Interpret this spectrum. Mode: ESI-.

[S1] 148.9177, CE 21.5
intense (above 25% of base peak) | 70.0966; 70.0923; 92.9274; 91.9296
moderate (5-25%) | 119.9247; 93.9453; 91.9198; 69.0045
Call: Reads as inorganic or metal-containing ion. A better scan would help confirm this. The spectrum may be mixed. RT 1017 s.

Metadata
Source: Solanum lycopersicum
Acquired on: Thermo Q Exactive Plus Orbitrap
Preparation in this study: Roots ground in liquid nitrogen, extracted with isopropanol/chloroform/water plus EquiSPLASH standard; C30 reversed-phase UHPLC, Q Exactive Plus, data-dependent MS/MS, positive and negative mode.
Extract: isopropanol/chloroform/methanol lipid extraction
Treatment: control (no waterlogging)
Material: roots
Method: C30 reversed phase, negative mode
Strain: Moneymaker
Project: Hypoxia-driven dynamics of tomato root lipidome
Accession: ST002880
